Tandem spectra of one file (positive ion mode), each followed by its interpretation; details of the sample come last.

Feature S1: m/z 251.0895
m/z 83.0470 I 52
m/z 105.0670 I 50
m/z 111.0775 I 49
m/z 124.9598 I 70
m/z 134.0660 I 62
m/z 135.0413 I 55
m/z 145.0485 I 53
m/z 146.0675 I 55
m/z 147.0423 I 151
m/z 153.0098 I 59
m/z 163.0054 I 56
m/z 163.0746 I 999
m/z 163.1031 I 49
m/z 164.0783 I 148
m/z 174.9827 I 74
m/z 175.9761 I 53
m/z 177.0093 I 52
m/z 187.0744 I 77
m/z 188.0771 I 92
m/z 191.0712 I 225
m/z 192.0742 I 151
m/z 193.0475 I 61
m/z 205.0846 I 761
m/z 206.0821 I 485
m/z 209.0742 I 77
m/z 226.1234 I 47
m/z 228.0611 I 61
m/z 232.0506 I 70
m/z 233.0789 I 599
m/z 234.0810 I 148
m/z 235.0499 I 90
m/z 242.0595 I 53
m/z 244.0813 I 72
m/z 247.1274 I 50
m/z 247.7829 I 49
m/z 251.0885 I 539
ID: Ion formula probably C13H15O5+. This spectrum alone may not be enough to confirm it. (p = 0.56). Observed at 2.0 min.
Peak assignments: 145.0485 = C6H9O4+ (loss of C7H6O) | 147.0423 = C9H7O2+ (loss of C4H8O3) | 163.0746 = C10H11O2+ (loss of C3H4O3) | 187.0744 = C12H11O2+ (loss of CH2O2 + H2O) | 193.0475 = C10H9O4+ (loss of C3H6O) | 205.0846 = C12H13O3+ (loss of CH2O2) | 233.0789 = C13H13O4+ (loss of H2O) | 251.0885 = precursor

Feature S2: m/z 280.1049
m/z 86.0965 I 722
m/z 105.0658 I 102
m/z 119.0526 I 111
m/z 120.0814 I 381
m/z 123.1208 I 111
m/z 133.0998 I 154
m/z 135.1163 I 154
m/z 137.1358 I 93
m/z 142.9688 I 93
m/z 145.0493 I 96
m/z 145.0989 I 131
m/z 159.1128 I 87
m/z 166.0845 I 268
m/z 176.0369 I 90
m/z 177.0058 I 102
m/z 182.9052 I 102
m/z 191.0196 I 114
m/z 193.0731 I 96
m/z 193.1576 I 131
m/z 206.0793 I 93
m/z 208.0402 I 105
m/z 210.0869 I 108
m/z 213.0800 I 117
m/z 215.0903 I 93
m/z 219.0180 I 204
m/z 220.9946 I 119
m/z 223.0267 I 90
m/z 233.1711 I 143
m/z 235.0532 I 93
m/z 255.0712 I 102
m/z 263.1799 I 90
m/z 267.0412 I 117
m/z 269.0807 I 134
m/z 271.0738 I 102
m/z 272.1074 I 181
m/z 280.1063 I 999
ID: Low-mass fragments fit 86.0965 C5H12N+. Often a marker: 86.0965 (leucine or isoleucine immonium); isomers are possible. Observed at 2.1 min.

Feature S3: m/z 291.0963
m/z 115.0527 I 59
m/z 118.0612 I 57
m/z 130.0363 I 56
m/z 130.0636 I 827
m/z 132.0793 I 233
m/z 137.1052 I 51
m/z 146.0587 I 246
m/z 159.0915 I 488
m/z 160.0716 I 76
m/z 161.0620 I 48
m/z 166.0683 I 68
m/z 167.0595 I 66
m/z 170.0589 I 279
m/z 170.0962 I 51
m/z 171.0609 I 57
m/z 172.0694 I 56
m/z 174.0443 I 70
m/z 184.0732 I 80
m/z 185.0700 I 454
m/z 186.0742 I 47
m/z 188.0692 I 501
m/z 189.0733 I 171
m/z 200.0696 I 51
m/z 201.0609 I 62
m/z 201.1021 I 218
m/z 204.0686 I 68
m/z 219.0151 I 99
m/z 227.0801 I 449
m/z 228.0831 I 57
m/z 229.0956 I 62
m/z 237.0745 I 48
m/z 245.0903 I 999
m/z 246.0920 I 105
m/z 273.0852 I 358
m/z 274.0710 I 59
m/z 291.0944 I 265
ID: Tentatively Malonyltryptophan, O=C(O)CC(=O)NC(Cc1c[nH]c2ccccc12)C(=O)O (C14H14N2O5, [M+H]+). Class: Carboxylic acids and derivatives. (p = 0.65). Observed at 2.2 min.
Candidates for C14H14N2O5 [M+H]+, with the chance of each: Malonyltryptophan, O=C(O)CC(=O)NC(Cc1c[nH]c2ccccc12)C(=O)O 0.65 | none of these 0.35
Peak assignments: 115.0527 = C9H7+ (loss of C5H8N2O5) | 130.0636 = C9H8N+ (loss of C5H7NO5) | 132.0793 = C9H10N+ (loss of C5H5NO5) | 146.0587 = C9H8NO+ (loss of C5H7NO4) | 159.0915 = C10H11N2+ (loss of C4H4O5) | 167.0595 = C11H7N2+ (loss of C3H8O5) | 170.0589 = C11H8NO+ (loss of C3H7NO4) | 170.0962 = C12H12N+ (loss of C2H3NO5) | 184.0732 = C12H10NO+ (loss of C2H5NO4) | 185.0700 = C11H9N2O+ (loss of C3H6O4) | 188.0692 = C11H10NO2+ (loss of C3H5NO3) | 200.0696 = C12H10NO2+ (loss of C2H5NO3) | 201.1021 = C12H13N2O+ (loss of C2H2O4) | 227.0801 = C13H11N2O2+ (loss of CH2O2 + H2O) | 229.0956 = C13H13N2O2+ (loss of CH2O3) | 237.0745 = C12H13O5+ (loss of C2H2N2) | 245.0903 = C13H13N2O3+ (loss of CH2O2) | 273.0852 = C14H13N2O4+ (loss of H2O) | 274.0710 = C14H12NO5+ (loss of NH3) | 291.0944 = precursor

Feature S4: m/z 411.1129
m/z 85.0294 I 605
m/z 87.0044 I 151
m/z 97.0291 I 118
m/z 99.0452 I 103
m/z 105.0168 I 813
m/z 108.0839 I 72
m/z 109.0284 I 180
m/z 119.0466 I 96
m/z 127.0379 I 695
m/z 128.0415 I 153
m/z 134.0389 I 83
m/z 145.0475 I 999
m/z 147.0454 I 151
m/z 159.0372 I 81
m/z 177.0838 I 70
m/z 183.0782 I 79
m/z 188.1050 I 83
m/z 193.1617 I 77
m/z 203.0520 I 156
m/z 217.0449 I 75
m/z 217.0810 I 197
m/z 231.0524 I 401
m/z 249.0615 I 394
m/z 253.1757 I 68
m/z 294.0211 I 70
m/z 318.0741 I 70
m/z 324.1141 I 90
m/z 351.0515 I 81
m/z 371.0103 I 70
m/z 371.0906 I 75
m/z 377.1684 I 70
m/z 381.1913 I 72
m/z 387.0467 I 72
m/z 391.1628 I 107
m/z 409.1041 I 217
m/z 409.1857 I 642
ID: Ion C15H23O13+, likely [M+H]+ of C15H22O13; structure open. Observed at 1.8 min.

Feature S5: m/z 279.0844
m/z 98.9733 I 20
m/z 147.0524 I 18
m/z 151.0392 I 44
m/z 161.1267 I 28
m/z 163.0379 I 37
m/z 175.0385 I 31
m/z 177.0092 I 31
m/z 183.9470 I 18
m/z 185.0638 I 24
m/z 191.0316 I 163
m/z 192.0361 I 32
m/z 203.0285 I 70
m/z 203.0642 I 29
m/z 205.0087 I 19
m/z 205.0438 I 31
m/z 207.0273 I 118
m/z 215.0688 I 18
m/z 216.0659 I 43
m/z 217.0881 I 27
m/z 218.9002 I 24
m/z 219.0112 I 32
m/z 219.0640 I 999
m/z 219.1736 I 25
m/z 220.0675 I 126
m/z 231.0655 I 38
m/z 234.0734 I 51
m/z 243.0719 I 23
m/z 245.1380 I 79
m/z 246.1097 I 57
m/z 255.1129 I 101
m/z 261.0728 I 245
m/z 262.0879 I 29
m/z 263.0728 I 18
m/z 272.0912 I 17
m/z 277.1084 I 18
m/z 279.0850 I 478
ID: Ion formula probably C14H15O6+. A better scan would help confirm this. (p = 0.82). Observed at 2.4 min.
Peak assignments: 151.0392 = C8H7O3+ (loss of C6H8O3) | 191.0316 = C10H7O4+ (loss of C4H8O2) | 207.0273 = C10H7O5+ (loss of C4H8O) | 219.0640 = C12H11O4+ (loss of C2H4O2) | 261.0728 = C14H13O5+ (loss of H2O) | 279.0850 = precursor

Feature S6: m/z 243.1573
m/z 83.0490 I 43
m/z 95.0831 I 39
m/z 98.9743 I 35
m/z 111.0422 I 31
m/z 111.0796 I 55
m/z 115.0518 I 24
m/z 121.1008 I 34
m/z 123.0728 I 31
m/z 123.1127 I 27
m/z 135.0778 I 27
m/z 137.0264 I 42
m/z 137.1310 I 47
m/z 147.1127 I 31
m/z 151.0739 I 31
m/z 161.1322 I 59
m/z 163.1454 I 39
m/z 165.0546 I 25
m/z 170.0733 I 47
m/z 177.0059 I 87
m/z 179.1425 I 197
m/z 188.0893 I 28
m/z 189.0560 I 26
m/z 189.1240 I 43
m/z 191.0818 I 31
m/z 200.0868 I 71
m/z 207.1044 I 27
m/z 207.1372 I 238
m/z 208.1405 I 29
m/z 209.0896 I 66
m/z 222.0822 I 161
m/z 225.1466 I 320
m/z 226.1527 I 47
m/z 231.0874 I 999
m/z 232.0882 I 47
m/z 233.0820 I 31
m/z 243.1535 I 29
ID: Ion C13H23O4+, likely [M+H]+ of C13H22O4; structure open. Some main peaks are unassigned, so the spectrum may be mixed. Observed at 2.3 min.

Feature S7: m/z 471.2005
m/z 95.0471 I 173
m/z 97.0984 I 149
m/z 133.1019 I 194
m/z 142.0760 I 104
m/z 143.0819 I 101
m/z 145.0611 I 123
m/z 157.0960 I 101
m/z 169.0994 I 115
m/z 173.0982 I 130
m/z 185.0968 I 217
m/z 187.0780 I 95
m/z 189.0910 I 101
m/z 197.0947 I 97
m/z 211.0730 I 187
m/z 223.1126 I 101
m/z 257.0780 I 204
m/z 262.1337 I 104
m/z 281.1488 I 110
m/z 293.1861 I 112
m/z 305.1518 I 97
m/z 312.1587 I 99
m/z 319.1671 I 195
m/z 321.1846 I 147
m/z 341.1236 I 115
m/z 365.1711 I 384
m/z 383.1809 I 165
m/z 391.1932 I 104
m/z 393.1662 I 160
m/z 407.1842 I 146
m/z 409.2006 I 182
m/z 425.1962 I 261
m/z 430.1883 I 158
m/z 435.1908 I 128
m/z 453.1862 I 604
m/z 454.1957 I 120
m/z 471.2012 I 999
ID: Likely Limonin, CC1(C)OC2CC(=O)OCC23C1CC(=O)C1(C)C3CCC2(C)C(c3ccoc3)OC(=O)C3OC321 or a close isomer (C26H30O8, [M+H]+). (p = 0.80). Observed at 2.2 min.
Candidates for C26H30O8 [M+H]+, with the chance of each: Limonin, CC1(C)OC2CC(=O)OCC23C1CC(=O)C1(C)C3CCC2(C)C(c3ccoc3)OC(=O)C3OC321 0.45 | Seneganolide, CC1(C)C(=O)C2CC34OC2(O)C2(COC(=O)CC12)C3CCC1(C)C(c2ccoc2)OC(=O)CC14 0.06 | C=C1C2CC3(C)C(c4ccoc4)OC(=O)CC13OC1CC(=O)C(C)(C)C(CC(=O)O)C1(C)C2=O (in silico) 0.04 | CC1(C)OC2CC(=O)OCC23C1C(=O)CC1(C)C3CCC2(C)C(c3ccoc3)OC(=O)C3OC321 0.03 | none of these 0.42
Peak assignments: 95.0471 = C6H7O+ | 169.0994 = C13H13+ | 189.0910 = C12H13O2+ | 197.0947 = C14H13O+ | 211.0730 = C14H11O2+ | 257.0780 = C15H13O4+ | 293.1861 = C21H25O+ (loss of C5H6O7) | 305.1518 = C21H21O2+ (loss of C5H10O6) | 319.1671 = C22H23O2+ (loss of C4H8O6) | 321.1846 = C22H25O2+ (loss of C4H6O6) | 341.1236 = C16H21O8+ (loss of C10H10) | 365.1711 = C23H25O4+ (loss of C3H6O4) | 383.1809 = C23H27O5+ (loss of C3H4O3) | 393.1662 = C24H25O5+ (loss of C2H6O3) | 407.1842 = C25H27O5+ (loss of CH2O2 + H2O) | 409.2006 = C25H29O5+ (loss of CH2O3) | 425.1962 = C25H29O6+ (loss of CH2O2) | 453.1862 = C26H29O7+ (loss of H2O) | 471.2012 = precursor

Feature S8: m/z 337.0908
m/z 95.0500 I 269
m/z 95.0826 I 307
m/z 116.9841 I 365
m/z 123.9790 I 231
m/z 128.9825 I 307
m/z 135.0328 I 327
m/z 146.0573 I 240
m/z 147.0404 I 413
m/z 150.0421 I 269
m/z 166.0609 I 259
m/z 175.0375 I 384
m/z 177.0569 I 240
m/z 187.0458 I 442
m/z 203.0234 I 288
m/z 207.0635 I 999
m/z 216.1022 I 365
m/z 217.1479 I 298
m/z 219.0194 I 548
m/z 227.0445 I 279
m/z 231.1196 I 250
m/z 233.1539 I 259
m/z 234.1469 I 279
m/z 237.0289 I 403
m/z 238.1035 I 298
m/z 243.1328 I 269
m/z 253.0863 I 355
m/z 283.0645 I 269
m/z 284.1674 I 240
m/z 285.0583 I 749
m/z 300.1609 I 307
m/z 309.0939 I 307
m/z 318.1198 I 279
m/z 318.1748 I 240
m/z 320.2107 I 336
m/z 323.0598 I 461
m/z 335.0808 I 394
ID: Neutral losses: CO to 309.0939, C6H10O5 to 175.0375. Observed at 2.1 min.

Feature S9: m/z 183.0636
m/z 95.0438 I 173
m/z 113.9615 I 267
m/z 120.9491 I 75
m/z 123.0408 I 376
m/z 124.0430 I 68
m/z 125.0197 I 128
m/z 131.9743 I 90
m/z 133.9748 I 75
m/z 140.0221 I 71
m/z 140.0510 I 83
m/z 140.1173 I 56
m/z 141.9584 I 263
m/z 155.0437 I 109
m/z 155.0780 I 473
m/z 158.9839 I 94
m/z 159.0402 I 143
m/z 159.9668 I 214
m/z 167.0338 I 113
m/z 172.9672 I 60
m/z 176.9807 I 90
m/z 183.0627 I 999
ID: The ion is C9H11O4+. A better scan would help confirm this. Some main peaks are unassigned, so the spectrum may be mixed. Observed at 2.1 min.

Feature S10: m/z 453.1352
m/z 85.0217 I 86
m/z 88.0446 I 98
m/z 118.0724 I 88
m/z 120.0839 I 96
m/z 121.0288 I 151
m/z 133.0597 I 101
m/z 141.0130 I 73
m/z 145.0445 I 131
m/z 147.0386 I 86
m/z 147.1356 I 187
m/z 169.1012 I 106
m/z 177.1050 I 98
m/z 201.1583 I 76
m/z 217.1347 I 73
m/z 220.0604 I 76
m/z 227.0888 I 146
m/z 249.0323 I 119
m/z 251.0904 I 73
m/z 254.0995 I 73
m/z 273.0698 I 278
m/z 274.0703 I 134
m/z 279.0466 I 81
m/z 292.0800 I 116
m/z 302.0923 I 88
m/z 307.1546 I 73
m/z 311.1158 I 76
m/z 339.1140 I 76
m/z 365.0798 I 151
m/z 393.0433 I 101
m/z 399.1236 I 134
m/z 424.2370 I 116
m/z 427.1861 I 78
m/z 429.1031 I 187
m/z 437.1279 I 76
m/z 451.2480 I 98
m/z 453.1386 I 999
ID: Neutral losses: C6H12O6 to 273.0698. Low-mass fragments fit 147.1356 C8H19O2+. Observed at 2.1 min.

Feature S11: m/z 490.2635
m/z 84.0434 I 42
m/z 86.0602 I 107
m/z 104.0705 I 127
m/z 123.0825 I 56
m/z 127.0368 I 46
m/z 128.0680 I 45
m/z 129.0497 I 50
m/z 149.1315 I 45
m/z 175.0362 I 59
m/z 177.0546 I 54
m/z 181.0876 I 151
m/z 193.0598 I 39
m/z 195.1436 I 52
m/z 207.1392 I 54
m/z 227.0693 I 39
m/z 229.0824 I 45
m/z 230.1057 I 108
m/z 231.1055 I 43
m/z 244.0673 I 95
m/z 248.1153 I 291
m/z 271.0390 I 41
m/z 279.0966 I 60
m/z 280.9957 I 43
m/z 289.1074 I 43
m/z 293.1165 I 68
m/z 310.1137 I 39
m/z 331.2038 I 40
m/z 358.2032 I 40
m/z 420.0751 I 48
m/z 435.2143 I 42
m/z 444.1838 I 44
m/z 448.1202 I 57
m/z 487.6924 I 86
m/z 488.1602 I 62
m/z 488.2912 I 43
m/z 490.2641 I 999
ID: Low-mass fragments fit 149.1315 C11H17+, 104.0705 C4H10NO2+, 86.0602 C4H8NO+. Observed at 2.1 min.

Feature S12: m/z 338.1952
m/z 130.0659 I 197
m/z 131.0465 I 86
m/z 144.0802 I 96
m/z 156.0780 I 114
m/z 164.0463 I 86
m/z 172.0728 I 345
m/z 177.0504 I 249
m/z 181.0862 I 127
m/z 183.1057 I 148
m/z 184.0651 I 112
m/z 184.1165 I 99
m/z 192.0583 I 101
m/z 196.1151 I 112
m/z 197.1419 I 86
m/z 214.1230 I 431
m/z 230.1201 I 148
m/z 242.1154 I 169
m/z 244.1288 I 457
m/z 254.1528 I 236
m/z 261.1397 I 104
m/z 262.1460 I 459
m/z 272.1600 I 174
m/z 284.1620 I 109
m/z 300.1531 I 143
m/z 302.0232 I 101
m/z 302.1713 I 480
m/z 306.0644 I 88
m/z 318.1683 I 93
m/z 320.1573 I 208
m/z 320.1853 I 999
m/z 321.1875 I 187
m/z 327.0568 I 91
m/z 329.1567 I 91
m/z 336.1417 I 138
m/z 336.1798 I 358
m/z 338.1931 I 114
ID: Ion formula probably C18H28NO5+. (p = 0.60). Observed at 2.0 min.
Peak assignments: 144.0802 = C10H10N+ (loss of C8H18O5) | 196.1151 = C7H18NO5+ (loss of C11H10) | 242.1154 = C15H16NO2+ (loss of C3H12O3) | 254.1528 = C17H20NO+ (loss of CH8O4) | 284.1620 = C18H22NO2+ (loss of 3 H2O) | 302.1713 = C18H24NO3+ (loss of 2 H2O) | 320.1853 = C18H26NO4+ (loss of H2O) | 338.1931 = precursor

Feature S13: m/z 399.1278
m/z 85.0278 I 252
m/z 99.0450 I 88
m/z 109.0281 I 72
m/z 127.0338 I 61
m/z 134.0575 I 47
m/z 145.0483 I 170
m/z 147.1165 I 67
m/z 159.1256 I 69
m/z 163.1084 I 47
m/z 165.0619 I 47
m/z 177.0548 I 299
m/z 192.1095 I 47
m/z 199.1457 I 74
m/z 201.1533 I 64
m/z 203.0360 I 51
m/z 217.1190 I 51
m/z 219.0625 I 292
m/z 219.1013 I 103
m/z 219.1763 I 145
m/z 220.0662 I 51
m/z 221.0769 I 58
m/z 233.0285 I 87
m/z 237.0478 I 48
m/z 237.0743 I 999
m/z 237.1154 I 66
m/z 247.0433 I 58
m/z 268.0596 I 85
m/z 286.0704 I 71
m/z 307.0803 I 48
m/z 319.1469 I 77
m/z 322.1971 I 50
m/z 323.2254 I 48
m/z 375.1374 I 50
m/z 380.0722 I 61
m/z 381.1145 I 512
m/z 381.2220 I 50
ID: Ion formula probably C18H23O10+. (p = 0.84). Observed at 2.2 min.
Peak assignments: 85.0278 = C4H5O2+ | 109.0281 = C6H5O2+ | 145.0483 = C6H9O4+ | 147.1165 = C11H15+ | 177.0548 = C10H9O3+ | 199.1457 = C15H19+ (loss of C3H4O10) | 217.1190 = C14H17O2+ (loss of C4H6O8) | 219.0625 = C12H11O4+ (loss of C6H12O6) | 219.1013 = C13H15O3+ (loss of C5H8O7) | 233.0285 = C8H9O8+ (loss of C10H14O2) | 237.0743 = C12H13O5+ (loss of C6H10O5) | 247.0433 = C9H11O8+ (loss of C9H12O2) | 307.0803 = C15H15O7+ (loss of C3H8O3) | 381.1145 = C18H21O9+ (loss of H2O)

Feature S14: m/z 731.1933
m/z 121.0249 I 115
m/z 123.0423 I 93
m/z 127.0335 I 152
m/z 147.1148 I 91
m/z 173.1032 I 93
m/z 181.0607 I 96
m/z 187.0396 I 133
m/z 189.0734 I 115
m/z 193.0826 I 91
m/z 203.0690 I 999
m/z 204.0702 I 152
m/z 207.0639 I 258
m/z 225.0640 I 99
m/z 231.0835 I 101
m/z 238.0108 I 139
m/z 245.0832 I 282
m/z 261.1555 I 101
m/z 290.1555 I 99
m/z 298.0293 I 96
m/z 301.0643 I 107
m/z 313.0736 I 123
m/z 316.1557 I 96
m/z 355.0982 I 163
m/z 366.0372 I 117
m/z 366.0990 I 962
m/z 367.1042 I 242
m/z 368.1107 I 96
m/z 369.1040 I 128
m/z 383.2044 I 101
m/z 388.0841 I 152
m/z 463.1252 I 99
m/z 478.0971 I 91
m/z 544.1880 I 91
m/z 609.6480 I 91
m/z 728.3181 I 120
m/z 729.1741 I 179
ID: Ion formula probably C34H39N2O12S2+. Another ion of the same compound would help confirm this. (p = 0.62). Observed at 2.4 min.
Peak assignments: 121.0249 = C2H5N2O4+ | 123.0423 = C7H7O2+ | 147.1148 = C11H15+ | 181.0607 = C8H9N2O3+ | 187.0396 = C8H11O3S+ | 193.0826 = C7H17N2S2+ | 203.0690 = C12H11O3+ | 207.0639 = C11H11O4+ | 225.0640 = C13H9N2O2+

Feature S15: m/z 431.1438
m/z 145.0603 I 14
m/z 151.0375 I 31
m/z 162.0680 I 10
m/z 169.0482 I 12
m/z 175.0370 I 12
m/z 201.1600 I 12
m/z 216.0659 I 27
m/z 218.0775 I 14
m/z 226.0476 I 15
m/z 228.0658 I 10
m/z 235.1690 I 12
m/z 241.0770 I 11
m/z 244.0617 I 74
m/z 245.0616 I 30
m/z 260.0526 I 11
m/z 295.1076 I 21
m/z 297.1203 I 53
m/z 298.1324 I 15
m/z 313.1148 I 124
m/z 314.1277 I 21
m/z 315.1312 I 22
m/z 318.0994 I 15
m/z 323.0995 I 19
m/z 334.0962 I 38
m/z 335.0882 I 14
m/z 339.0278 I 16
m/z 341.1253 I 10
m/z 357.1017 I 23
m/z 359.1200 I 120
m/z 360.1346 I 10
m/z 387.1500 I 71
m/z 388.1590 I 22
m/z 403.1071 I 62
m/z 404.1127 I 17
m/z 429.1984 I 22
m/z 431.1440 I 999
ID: Neutral losses: C2H4 to 403.1071, CO2 to 387.1500. Observed at 2.3 min.

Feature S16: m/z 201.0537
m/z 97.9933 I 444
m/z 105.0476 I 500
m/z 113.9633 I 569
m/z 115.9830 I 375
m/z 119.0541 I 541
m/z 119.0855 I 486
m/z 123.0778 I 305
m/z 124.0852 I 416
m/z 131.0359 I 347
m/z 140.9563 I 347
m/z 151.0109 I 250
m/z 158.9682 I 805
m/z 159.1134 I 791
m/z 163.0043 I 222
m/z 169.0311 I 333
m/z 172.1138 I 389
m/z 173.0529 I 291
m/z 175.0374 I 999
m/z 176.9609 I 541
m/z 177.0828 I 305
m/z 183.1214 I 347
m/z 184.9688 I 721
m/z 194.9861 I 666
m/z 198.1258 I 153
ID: No confident match or formula. Observed at 2.7 min.

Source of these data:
Species: Citrus sinensis
Acquired on: maXis 4G
Preparation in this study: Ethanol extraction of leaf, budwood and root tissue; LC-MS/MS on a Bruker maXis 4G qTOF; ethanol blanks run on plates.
Extract: ethanol
Disease rating: 3
Genotype: rootstock Swingle
Strain: Valencia scion
Setting: orchard grove
Material: Budwood
Title: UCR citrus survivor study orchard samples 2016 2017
